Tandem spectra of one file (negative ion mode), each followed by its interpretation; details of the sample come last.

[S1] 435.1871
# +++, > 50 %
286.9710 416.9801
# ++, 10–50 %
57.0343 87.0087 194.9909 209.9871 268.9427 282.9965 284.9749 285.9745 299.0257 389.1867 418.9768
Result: No confident formula. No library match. Elutes at 1.2 min. Energy setting: 30.

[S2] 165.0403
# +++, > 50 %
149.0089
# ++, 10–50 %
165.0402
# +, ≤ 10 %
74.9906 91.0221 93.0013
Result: Ranked ion formulas (unconfirmed): C4H4F3N4- 0.53. The first would be C4H5F3N4 as [M-H]-. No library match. Elutes at 1.2 min. Energy setting: 30.

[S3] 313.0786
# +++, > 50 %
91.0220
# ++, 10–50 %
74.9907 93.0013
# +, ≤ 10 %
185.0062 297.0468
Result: Ranked ion formulas (unconfirmed): C14H18ClN2O2S- 0.17. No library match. Elutes at 1.3 min. Energy setting: 30.

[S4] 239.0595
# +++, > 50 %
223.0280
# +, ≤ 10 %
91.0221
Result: Ranked ion formulas (unconfirmed): C8H15O6S- 0.65. The first would be C8H16O6S as [M-H]-. Assuming C8H15O6S-: assigned ions: 223.0280 C7H11O6S-, 91.0221 C3H7OS-. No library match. Elutes at 1.3 min. Energy setting: 30.

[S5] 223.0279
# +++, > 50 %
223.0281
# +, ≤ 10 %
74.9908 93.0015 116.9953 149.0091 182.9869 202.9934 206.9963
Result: Ranked ion formulas (unconfirmed): C7H11O6S- 0.72. The first would be C7H12O6S as [M-H]-. Assuming C7H11O6S-: peaks explained: 206.9963 C6H7O6S-, 149.0091 C4H5O6-, 93.0015 C2H5O2S-, 74.9908 C2H3OS-. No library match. Elutes at 1.3 min. Energy setting: 30.

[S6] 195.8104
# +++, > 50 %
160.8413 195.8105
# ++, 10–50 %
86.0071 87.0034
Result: Reads as inorganic or metal-containing ion. This scan alone may not settle the call. (p = 0.78). Elutes at 1.2 min. Energy setting: 30.

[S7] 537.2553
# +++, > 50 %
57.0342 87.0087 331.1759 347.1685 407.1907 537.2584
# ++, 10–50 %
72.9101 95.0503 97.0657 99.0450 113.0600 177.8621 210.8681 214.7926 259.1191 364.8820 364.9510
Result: Ranked ion formulas (unconfirmed): C24H41O13- 0.55. Assuming C24H41O13-: fragment formulas: 407.1907 C18H31O10-, 347.1685 C16H27O8-, 331.1759 C16H27O7-, 259.1191 C12H19O6-, 113.0600 C6H9O2-, 99.0450 C5H7O2-, 97.0657 C6H9O-, 95.0503 C6H7O-, 87.0087 C3H3O3-, 57.0342 C3H5O-. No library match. Elutes at 1.3 min. Energy setting: 30.

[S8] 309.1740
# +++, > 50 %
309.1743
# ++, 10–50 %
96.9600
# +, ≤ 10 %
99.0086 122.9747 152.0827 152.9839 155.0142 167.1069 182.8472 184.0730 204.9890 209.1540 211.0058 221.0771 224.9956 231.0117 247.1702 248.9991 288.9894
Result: Ranked ion formulas (unconfirmed): C14H29O5S- 0.61. The first would be C14H30O5S as [M-H]-. Assuming C14H29O5S-: fragments: 209.1540 C13H21O2-, 167.1069 C10H15O2-, 122.9747 C2H3O4S-, 99.0086 C4H3O3-, 96.9600 HO4S-. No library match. Elutes at 1.2 min. Energy setting: 30.

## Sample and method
Instrument: Thermo Q Exactive HF hybrid Orbitrap
Study design: HEK293T cells transfected with GFP or SCCPDH-Myc were treated with DMSO or the CF corrector VX-445 to probe the off-target SCCPDH. Untargeted metabolomics tests whether SCCPDH overexpression alters amino acid metabolism and whether VX-445 gives opposite changes.
Run type: pooled QC
Sample: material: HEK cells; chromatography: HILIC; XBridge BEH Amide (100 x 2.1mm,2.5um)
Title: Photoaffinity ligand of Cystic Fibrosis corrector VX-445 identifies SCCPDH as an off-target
